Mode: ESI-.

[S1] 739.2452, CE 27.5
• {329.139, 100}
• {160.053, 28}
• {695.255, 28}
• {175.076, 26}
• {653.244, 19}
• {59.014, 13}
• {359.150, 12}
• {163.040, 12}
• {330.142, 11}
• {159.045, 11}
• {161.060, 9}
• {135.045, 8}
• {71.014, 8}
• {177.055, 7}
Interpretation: C34H43O18-; most likely C34H44O18 as [M-H]-. No structure assigned.

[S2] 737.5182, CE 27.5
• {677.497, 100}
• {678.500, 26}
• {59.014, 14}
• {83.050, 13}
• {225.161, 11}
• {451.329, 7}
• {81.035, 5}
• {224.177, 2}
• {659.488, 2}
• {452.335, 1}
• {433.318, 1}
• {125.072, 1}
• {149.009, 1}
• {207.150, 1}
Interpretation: Fragments with one fitting formula: 83.050 C5H7O-, 59.014 C2H3O2-. No confident formula. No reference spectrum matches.

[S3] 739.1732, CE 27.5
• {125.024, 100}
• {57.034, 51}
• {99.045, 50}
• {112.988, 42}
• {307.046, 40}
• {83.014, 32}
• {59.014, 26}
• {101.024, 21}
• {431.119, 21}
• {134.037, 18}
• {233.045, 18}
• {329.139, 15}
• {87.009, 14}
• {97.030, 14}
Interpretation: Ion formula probably C32H35O20-.
Peaks: 57.034 = C3H5O-; 59.014 = C2H3O2-; 83.014 = C4H3O2-; 87.009 = C3H3O3-; 97.030 = C5H5O2-; 99.045 = C5H7O2-; 101.024 = C4H5O3-; 112.988 = C4HO4-; 125.024 = C6H5O3-; 134.037 = C8H6O2-•; 233.045 = C12H9O5-

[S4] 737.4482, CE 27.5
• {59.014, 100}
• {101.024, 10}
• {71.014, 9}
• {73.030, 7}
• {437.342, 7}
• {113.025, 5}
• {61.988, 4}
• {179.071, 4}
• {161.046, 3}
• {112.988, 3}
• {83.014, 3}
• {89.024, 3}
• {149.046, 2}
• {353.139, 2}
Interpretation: Fragments with one fitting formula: 101.024 C4H5O3-, 73.030 C3H5O2-, 71.014 C3H3O2-, 59.014 C2H3O2-. No confident formula. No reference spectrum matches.

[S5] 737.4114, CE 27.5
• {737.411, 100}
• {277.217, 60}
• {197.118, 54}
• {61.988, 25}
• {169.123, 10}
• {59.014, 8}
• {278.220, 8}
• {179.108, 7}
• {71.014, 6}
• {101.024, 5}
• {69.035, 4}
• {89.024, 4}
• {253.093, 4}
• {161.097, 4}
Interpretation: Ion formula probably C39H61O13-.
Peaks: 59.014 = C2H3O2-; 69.035 = C4H5O-; 71.014 = C3H3O2-; 89.024 = C3H5O3-; 101.024 = C4H5O3-; 161.097 = C11H13O-; 169.123 = C10H17O2-; 179.108 = C11H15O2-; 197.118 = C11H17O3-; 253.093 = C9H17O8-; 277.217 = C18H29O2-; 737.411 = precursor

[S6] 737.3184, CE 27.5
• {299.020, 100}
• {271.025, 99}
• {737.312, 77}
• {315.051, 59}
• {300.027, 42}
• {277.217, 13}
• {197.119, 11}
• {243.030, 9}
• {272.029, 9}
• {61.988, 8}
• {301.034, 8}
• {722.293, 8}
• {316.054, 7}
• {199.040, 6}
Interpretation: No confident formula. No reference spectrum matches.

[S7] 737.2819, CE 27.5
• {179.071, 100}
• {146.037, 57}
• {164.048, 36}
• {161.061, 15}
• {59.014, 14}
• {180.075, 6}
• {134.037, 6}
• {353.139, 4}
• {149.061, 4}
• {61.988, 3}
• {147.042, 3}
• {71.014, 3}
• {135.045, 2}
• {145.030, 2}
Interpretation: C39H45O14-; most likely C39H46O14 as [M-H]-. No structure assigned. Class: Lignan glycosides.
Peaks: 59.014 = C2H3O2-; 146.037 = C9H6O2-•; 149.061 = C9H9O2-; 161.061 = C10H9O2-; 164.048 = C9H8O3-•; 179.071 = C10H11O3-

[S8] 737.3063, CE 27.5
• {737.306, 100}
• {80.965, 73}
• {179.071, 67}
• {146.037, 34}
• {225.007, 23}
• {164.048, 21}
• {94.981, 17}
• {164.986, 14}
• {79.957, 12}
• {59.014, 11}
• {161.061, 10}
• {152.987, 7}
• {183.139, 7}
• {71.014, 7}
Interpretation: Ion formula probably C33H53O16S-.
Peaks: 59.014 = C2H3O2-; 71.014 = C3H3O2-; 80.965 = HO3S-; 94.981 = CH3O3S-; 146.037 = C9H6O2-•; 152.987 = C3H5O5S-; 161.061 = C10H9O2-; 164.048 = C9H8O3-•; 164.986 = C4H5O5S-; 179.071 = C10H11O3-; 183.139 = C11H19O2-; 225.007 = C6H9O7S-; 737.306 = precursor

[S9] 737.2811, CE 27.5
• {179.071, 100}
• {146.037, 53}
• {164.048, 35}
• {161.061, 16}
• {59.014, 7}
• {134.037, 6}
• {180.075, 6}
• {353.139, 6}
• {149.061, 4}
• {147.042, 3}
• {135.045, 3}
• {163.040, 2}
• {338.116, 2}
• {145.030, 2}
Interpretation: C39H45O14-; most likely C39H46O14 as [M-H]-. No structure assigned. Class: Lignan glycosides.
Peaks: 59.014 = C2H3O2-; 146.037 = C9H6O2-•; 161.061 = C10H9O2-; 164.048 = C9H8O3-•; 179.071 = C10H11O3-; 353.139 = C21H21O5-

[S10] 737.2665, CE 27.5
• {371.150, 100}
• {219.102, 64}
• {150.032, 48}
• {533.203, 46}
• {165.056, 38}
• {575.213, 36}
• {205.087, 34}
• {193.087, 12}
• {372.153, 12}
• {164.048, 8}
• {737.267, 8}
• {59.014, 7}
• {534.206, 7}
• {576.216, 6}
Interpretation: C35H45O17-; most likely C35H46O17 as [M-H]-. No structure assigned.
Peaks: 59.014 = C2H3O2-; 150.032 = C8H6O3-•; 165.056 = C9H9O3-; 193.087 = C11H13O3-; 205.087 = C12H13O3-; 219.102 = C13H15O3-; 737.267 = precursor

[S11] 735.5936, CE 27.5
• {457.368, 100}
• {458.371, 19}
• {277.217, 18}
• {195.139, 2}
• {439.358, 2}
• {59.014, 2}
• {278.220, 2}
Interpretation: Ion formula probably C48H79O5-.

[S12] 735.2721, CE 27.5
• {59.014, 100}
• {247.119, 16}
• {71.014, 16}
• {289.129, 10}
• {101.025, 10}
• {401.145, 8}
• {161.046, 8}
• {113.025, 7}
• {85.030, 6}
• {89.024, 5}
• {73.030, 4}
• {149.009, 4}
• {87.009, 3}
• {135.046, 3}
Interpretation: C32H47O19-; most likely C32H48O19 as [M-H]-. No structure assigned.
Peaks: 59.014 = C2H3O2-; 71.014 = C3H3O2-; 73.030 = C3H5O2-; 85.030 = C4H5O2-; 89.024 = C3H5O3-; 101.025 = C4H5O3-; 113.025 = C5H5O3-; 161.046 = C6H9O5-; 247.119 = C11H19O6-; 289.129 = C13H21O7-

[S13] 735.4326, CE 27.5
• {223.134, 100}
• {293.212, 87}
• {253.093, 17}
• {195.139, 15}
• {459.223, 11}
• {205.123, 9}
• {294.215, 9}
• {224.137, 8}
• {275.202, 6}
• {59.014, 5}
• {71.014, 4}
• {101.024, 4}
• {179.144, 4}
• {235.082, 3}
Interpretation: Ion formula probably C40H63O12-.
Peaks: 59.014 = C2H3O2-; 71.014 = C3H3O2-; 101.024 = C4H5O3-; 179.144 = C12H19O-; 195.139 = C12H19O2-; 205.123 = C13H17O2-; 223.134 = C13H19O3-; 253.093 = C9H17O8-; 275.202 = C18H27O2-; 293.212 = C18H29O3-

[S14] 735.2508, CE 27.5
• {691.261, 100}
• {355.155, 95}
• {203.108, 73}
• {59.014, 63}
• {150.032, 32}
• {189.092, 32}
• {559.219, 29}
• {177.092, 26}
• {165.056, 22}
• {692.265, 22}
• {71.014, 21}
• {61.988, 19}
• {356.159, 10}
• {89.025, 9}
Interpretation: Ion formula probably C35H43O17-.
Peaks: 59.014 = C2H3O2-; 71.014 = C3H3O2-; 89.025 = C3H5O3-; 150.032 = C8H6O3-•; 165.056 = C9H9O3-; 177.092 = C11H13O2-; 189.092 = C12H13O2-; 203.108 = C13H15O2-; 355.155 = C21H23O5-; 559.219 = C29H35O11-; 691.261 = C34H43O15-

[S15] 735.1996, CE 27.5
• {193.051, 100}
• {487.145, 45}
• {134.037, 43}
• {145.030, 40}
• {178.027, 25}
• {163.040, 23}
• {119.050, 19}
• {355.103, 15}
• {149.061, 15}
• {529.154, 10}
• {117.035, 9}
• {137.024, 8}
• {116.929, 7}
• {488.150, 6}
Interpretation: Ion formula probably C30H39O21-.
Peaks: 117.035 = C8H5O-; 119.050 = C8H7O-; 134.037 = C8H6O2-•; 137.024 = C7H5O3-; 145.030 = C9H5O2-; 149.061 = C9H9O2-; 163.040 = C9H7O3-; 178.027 = C9H6O4-•; 193.051 = C10H9O4-

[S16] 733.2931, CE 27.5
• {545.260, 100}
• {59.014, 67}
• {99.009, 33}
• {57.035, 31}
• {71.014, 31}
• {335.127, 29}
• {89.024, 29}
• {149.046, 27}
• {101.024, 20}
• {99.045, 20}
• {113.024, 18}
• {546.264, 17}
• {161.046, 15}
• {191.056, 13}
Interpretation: Ion formula probably C33H49O18-.
Peaks: 57.035 = C3H5O-; 59.014 = C2H3O2-; 71.014 = C3H3O2-; 89.024 = C3H5O3-; 99.009 = C4H3O3-; 99.045 = C5H7O2-; 101.024 = C4H5O3-; 113.024 = C5H5O3-; 149.046 = C5H9O5-; 161.046 = C6H9O5-; 191.056 = C7H11O6-; 545.260 = C26H41O12-

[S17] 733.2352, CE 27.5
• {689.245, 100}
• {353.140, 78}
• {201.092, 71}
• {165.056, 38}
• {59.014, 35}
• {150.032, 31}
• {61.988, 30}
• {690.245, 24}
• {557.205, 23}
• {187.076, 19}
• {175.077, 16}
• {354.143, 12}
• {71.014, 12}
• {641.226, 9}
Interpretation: Ion formula probably C35H41O17-.
Peaks: 59.014 = C2H3O2-; 71.014 = C3H3O2-; 150.032 = C8H6O3-•; 165.056 = C9H9O3-; 175.077 = C11H11O2-; 187.076 = C12H11O2-; 201.092 = C13H13O2-; 353.140 = C21H21O5-; 557.205 = C29H33O11-; 641.226 = C33H37O13-

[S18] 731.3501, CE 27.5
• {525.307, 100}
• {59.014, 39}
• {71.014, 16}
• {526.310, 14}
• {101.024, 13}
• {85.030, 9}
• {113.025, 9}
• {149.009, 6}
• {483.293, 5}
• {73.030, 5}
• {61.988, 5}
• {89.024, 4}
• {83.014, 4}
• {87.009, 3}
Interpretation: Ion formula probably C35H55O16-.

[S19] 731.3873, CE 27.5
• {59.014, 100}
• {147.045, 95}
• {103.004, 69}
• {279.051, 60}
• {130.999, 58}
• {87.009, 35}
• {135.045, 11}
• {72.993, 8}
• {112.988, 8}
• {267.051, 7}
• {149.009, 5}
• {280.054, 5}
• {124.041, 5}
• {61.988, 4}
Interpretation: Fragments with one fitting formula: 103.004 C3H3O4-, 87.009 C3H3O3-, 72.993 C2HO3-, 59.014 C2H3O2-. Ranked ion formulas (unconfirmed): C37H55N4O11- (95% of fragment height). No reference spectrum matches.

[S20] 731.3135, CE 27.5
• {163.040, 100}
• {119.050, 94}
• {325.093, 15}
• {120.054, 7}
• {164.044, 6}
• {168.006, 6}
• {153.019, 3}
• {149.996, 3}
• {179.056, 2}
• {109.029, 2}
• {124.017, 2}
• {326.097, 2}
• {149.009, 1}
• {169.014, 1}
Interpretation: Ion formula probably C34H51O17-.
Peaks: 119.050 = C8H7O-; 163.040 = C9H7O3-; 325.093 = C15H17O8-

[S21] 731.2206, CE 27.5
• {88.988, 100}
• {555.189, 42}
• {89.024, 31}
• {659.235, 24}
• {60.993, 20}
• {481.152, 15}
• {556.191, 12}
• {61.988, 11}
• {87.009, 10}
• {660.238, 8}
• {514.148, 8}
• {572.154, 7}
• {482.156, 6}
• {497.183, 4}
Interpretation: Neutral losses: C6H8O6 to 555.189. Fragments with one fitting formula: 89.024 C3H5O3-, 87.009 C3H3O3-. Possible markers: 89.024 (lactate). No confident formula. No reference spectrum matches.

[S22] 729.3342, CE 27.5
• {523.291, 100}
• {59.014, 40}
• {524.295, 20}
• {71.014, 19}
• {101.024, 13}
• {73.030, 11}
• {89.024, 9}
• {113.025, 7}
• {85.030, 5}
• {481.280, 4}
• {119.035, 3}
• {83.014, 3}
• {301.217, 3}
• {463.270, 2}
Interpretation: C35H53O16-; most likely C35H54O16 as [M-H]-. No structure assigned.

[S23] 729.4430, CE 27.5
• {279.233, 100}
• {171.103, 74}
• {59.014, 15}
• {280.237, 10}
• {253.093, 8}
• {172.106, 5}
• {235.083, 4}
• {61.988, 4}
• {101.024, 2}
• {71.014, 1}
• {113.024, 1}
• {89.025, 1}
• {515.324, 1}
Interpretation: Fragments with one fitting formula: 171.103 C9H15O3-, 59.014 C2H3O2-. No confident formula. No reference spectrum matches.

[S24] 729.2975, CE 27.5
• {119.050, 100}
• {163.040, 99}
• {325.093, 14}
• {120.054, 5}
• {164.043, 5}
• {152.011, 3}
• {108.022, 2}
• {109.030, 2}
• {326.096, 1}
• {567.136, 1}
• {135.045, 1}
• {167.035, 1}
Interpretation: Ion formula probably C34H49O17-.
Peaks: 119.050 = C8H7O-; 163.040 = C9H7O3-; 325.093 = C15H17O8-

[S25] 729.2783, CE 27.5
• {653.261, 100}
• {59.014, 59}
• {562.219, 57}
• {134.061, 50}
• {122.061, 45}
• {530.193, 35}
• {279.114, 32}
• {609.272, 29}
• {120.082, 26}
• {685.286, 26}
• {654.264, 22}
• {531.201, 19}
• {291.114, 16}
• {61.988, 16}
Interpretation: Composition C38H41N4O11-; not identified further. Class: Tetrapyrroles and derivatives.
Peaks: 59.014 = C2H3O2-; 120.082 = C8H10N-; 122.061 = C7H8NO-; 134.061 = C8H8NO-; 279.114 = C17H15N2O2-; 530.193 = C29H28N3O7-; 531.201 = C26H31N2O10-; 562.219 = C27H34N2O11-•

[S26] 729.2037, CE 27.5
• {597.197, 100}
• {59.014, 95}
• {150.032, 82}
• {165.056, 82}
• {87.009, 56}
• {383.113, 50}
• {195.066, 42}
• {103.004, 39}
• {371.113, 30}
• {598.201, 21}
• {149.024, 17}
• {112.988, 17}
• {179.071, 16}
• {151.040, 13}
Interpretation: Composition C35H37O17-; not identified further. Class: 2-arylbenzofuran flavonoids.
Peaks: 59.014 = C2H3O2-; 87.009 = C3H3O3-; 103.004 = C3H3O4-; 112.988 = C4HO4-; 149.024 = C8H5O3-; 150.032 = C8H6O3-•; 151.040 = C8H7O3-; 165.056 = C9H9O3-; 179.071 = C10H11O3-; 195.066 = C10H11O4-

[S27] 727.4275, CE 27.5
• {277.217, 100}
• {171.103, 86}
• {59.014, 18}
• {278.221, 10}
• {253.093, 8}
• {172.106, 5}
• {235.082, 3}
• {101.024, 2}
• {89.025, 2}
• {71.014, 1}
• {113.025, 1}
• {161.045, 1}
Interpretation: Fragments with one fitting formula: 171.103 C9H15O3-, 59.014 C2H3O2-. No confident formula. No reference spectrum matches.

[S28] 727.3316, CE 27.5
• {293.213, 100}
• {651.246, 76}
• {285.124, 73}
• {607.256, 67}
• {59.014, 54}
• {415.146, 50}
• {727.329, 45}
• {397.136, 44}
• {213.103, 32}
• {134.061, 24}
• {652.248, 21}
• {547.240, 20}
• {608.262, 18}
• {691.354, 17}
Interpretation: Fragments with one fitting formula: 59.014 C2H3O2-. No confident formula. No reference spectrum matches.

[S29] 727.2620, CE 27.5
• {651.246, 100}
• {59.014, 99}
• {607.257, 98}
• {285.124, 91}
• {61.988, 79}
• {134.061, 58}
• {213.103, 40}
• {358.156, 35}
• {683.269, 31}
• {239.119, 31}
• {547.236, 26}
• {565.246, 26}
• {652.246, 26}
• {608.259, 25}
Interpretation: Composition C38H39N4O11-; not identified further.
Peaks: 59.014 = C2H3O2-; 134.061 = C8H8NO-; 213.103 = C13H13N2O-; 239.119 = C15H15N2O-; 285.124 = C16H17N2O3-; 358.156 = C22H20N3O2-; 652.246 = C37H36N2O9-•

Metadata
Species named by the depositors: Pterocarpus macrocarpus
Mass spectrometer: Q Exactive
Dataset: Reference metabolome of Pterocarpus macrocarpus, several tissues, redundant spectra removed
